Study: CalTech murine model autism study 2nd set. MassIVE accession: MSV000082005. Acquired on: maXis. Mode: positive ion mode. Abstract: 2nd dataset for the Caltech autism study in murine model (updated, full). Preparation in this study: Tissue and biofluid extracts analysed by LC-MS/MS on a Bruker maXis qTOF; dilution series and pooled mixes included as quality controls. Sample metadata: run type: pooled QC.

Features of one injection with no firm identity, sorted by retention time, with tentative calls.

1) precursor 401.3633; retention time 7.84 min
picco 109.103 int. 100 (C8H13+)
picco 127.113 int. 27 (C8H15O+)
picco 339.219 int. 25
picco 116.075 int. 17
picco 184.073 int. 15
picco 365.333 int. 15
picco 357.226 int. 14
picco 264.271 int. 11
picco 313.208 int. 10
picco 375.260 int. 10
Annotation: Ion formula probably C24H49O4+. Confidence 0.59.

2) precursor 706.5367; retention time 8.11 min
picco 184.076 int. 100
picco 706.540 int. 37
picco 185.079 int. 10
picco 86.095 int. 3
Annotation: Likely the lipid PC 30:0 (C38H76NO8P, [M+H]+). Confidence 0.75.

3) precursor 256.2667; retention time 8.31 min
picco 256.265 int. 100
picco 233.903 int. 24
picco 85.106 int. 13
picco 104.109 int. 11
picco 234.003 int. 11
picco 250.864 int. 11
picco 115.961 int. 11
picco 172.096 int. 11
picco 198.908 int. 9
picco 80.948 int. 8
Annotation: Small ions: 104.109 C5H14NO+.

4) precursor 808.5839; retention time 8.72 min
picco 184.075 int. 100 (C5H15NO4P+)
picco 808.584 int. 25 (C42H83NO11P+ (precursor))
picco 185.079 int. 6
picco 806.558 int. 5
picco 125.003 int. 4
Annotation: [M+H]+ of C42H82NO11P; a weak lead is CCCCCCCCCCCCCCCC(=O)OCC(COP(=O)([O-])OCC[N+](C)(C)C)OC(=O)CCCCCCCC1OOC(CCCCCCCC)O1 or something close to it. Confidence 0.52.

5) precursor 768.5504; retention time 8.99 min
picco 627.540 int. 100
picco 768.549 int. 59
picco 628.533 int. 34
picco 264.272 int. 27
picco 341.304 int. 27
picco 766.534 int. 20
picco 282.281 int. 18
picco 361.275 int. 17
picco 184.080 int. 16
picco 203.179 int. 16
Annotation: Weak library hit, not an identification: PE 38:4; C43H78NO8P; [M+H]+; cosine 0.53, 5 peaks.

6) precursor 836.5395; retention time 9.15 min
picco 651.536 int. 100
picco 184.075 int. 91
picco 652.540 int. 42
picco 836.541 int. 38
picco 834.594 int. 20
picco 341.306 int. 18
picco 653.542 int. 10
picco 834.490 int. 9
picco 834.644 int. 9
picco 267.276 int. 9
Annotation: Ion formula probably C46H79NO10P+.

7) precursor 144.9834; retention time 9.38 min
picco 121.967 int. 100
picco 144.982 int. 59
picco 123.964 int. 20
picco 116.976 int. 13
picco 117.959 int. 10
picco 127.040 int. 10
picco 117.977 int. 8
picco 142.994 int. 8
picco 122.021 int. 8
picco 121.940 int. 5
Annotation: Reads as inorganic or metal-containing ion. Confidence 0.80.

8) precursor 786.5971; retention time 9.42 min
picco 184.075 int. 100
picco 786.606 int. 17 (C44H85NO8P+ (precursor))
picco 784.587 int. 16
picco 125.001 int. 10 (C2H6O4P+)
picco 783.567 int. 10
picco 782.563 int. 7
picco 185.077 int. 6
picco 605.548 int. 4
picco 86.098 int. 3
Annotation: Ion formula probably C44H85NO8P+. Likely class: Glycerophospholipids. This scan alone may not settle the call. Confidence 0.86.

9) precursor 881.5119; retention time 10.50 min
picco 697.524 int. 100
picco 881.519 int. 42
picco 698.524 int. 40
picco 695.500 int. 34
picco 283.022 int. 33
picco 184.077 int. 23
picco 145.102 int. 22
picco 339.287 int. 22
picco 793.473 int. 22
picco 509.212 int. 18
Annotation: Unassigned.

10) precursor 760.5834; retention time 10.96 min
picco 184.075 int. 100
picco 623.503 int. 35
picco 760.592 int. 22 (C42H83NO8P+ (precursor))
picco 624.506 int. 10
picco 757.000 int. 10
picco 577.516 int. 6
picco 757.500 int. 6
picco 125.001 int. 4 (C2H6O4P+)
picco 185.079 int. 4
picco 578.521 int. 3
Annotation: Likely formula C42H82NO8P ([M+H]+, ion C42H83NO8P+). Confidence 0.88.

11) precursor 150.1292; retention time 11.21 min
picco 150.129 int. 100 (C10H16N+ (precursor))
picco 135.106 int. 10
picco 132.100 int. 6
picco 88.076 int. 5
picco 91.055 int. 5 (C7H7+)
Annotation: Ion formula probably C10H16N+. Confidence 0.83.

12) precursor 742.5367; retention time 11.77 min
picco 601.523 int. 100 (C39H69O4+)
picco 742.544 int. 40 (C41H77NO8P+ (precursor))
picco 703.467 int. 30
picco 602.530 int. 26
picco 599.503 int. 19
picco 417.239 int. 17
picco 184.073 int. 15 (C5H15NO4P+)
picco 740.505 int. 14
picco 120.969 int. 12 (C2H2O4P+)
picco 164.007 int. 12
Annotation: Ion formula probably C41H77NO8P+. Confidence 0.84.

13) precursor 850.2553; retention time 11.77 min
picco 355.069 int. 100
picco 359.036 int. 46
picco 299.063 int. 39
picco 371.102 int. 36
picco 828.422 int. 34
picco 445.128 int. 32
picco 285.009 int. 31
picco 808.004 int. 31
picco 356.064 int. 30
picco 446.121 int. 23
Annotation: Reads as siloxane background ion. This scan alone may not settle the call. Confidence 0.93.

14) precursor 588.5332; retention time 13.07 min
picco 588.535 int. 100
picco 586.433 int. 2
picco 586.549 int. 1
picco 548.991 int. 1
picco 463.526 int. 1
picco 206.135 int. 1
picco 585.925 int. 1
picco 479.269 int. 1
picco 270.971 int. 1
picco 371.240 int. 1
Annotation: Composition C36H71NNaO3+; not identified further. This ion alone may not settle the call.

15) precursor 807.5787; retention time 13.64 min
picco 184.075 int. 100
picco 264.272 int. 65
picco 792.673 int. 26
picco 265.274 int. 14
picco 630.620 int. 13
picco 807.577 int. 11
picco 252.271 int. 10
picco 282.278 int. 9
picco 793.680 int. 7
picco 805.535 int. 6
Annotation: Ion formula probably C46H81NO8P+. What was isolated is the M+1 isotope of that ion. Confidence 0.51.
